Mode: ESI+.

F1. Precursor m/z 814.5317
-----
- m/z 80.9486 intensité 21
- m/z 164.0066 intensité 11 "C2H8NNaO4P+"
- m/z 184.0707 intensité 100
- m/z 257.8922 intensité 10
- m/z 319.0489 intensité 7
- m/z 319.8846 intensité 9
- m/z 322.8610 intensité 10
- m/z 337.1184 intensité 10
- m/z 346.7979 intensité 9
- m/z 352.8638 intensité 9
- m/z 398.7278 intensité 9
- m/z 428.7407 intensité 8
- m/z 429.7249 intensité 7
- m/z 458.8927 intensité 7
- m/z 557.1379 intensité 9
- m/z 559.5127 intensité 16
- m/z 569.3615 intensité 7 "C31H54O7P+"
- m/z 584.9713 intensité 8
- m/z 619.5344 intensité 12
- m/z 648.5562 intensité 9
- m/z 673.5079 intensité 23
- m/z 674.5208 intensité 10
- m/z 675.5228 intensité 11
- m/z 695.3410 intensité 8
- m/z 735.5753 intensité 10
- m/z 746.5459 intensité 8
- m/z 771.5001 intensité 16
- m/z 774.5179 intensité 10
- m/z 802.6667 intensité 8
- m/z 810.6057 intensité 17
- m/z 811.5087 intensité 9
- m/z 811.5753 intensité 11
- m/z 811.6647 intensité 38
- m/z 812.1164 intensité 10
- m/z 812.6697 intensité 39
- m/z 814.5330 intensité 70 "precursor"
-----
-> Tentative composition C45H78NNaO8P+. Class: Glycerophospholipids. Another ion of the same compound would help confirm this. Estimated probability 0.81. Retention 370 s.

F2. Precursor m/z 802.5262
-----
- m/z 86.0963 intensité 12 "C5H12N+"
- m/z 164.0081 intensité 3
- m/z 184.0721 intensité 100
- m/z 184.8214 intensité 4
- m/z 185.0700 intensité 3
- m/z 197.0684 intensité 4
- m/z 223.0555 intensité 4
- m/z 229.0158 intensité 3
- m/z 268.2011 intensité 5
- m/z 276.8674 intensité 3
- m/z 281.9495 intensité 5
- m/z 306.0747 intensité 4
- m/z 374.7284 intensité 4
- m/z 385.2803 intensité 4 "C20H43NaO3P+"
- m/z 392.8374 intensité 4
- m/z 455.1925 intensité 4
- m/z 476.7872 intensité 4
- m/z 478.3163 intensité 4
- m/z 480.3848 intensité 3
- m/z 559.5065 intensité 4
- m/z 567.2285 intensité 4
- m/z 586.7974 intensité 4
- m/z 593.4114 intensité 4
- m/z 619.4724 intensité 9
- m/z 620.4766 intensité 7
- m/z 641.6263 intensité 4
- m/z 648.4922 intensité 4
- m/z 649.3474 intensité 4
- m/z 719.5033 intensité 5
- m/z 743.4652 intensité 6 "C41H69NaO8P+ (loss of C3H9N)"
- m/z 757.3220 intensité 4
- m/z 781.4398 intensité 5
- m/z 799.4030 intensité 4
- m/z 799.5455 intensité 5
- m/z 799.6653 intensité 4
- m/z 802.5350 intensité 36 "precursor"
-----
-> Tentative composition C44H78NNaO8P+. Another ion of the same compound would help confirm this. Estimated probability 0.59. Retention 362 s.

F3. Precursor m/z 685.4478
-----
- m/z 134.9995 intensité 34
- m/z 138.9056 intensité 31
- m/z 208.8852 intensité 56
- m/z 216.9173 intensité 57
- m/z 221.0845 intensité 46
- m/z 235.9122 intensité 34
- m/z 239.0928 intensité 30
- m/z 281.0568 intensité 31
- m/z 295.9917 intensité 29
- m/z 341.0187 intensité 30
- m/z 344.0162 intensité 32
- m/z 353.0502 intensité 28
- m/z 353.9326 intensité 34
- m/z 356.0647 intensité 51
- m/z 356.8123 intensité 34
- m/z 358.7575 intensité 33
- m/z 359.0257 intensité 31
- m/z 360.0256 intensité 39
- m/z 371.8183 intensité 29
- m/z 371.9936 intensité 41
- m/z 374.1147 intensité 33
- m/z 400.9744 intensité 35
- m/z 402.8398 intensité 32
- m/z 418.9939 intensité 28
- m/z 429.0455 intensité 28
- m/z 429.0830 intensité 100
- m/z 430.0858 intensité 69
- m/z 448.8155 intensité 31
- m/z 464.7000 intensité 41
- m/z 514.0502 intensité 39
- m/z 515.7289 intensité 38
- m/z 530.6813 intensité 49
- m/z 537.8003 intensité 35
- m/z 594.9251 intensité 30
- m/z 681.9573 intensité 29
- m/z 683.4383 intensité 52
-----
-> Tentative composition C33H61N6O9+. The call may need more than this one scan. Retention 432 s.

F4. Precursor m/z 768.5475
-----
- m/z 131.0792 intensité 10
- m/z 198.8664 intensité 7
- m/z 213.9831 intensité 8
- m/z 234.9447 intensité 10
- m/z 250.9068 intensité 7
- m/z 266.9652 intensité 7
- m/z 341.3005 intensité 14 "C21H41O3+"
- m/z 346.9460 intensité 7
- m/z 355.2396 intensité 9
- m/z 391.2499 intensité 8
- m/z 407.7927 intensité 7
- m/z 415.8689 intensité 11
- m/z 422.8514 intensité 9
- m/z 423.8880 intensité 8
- m/z 450.9883 intensité 8
- m/z 472.9403 intensité 10
- m/z 483.3300 intensité 8
- m/z 521.0518 intensité 7
- m/z 563.7371 intensité 8
- m/z 564.4274 intensité 11
- m/z 602.9493 intensité 9
- m/z 604.7612 intensité 7
- m/z 608.8943 intensité 8
- m/z 624.5446 intensité 11 "C38H75NO3P+"
- m/z 627.5333 intensité 100 "C41H71O4+"
- m/z 628.5403 intensité 55 "C37H75NO4P+"
- m/z 629.5505 intensité 11 "C41H73O4+"
- m/z 641.5184 intensité 10
- m/z 642.5062 intensité 10
- m/z 647.5552 intensité 12
- m/z 654.0613 intensité 9
- m/z 725.5121 intensité 7 "C41H74O8P+ (loss of C2H5N)"
- m/z 729.4781 intensité 13
- m/z 765.3851 intensité 8
- m/z 766.4242 intensité 7
- m/z 768.5571 intensité 29 "precursor"
-----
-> Likely the lipid PE 38:4 (C43H78NO8P, [M+H]+). Estimated probability 0.75. Retention 410 s.

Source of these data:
Species: Homo sapiens
Mass spectrometer: maXis
Dataset: DrugMetabolism
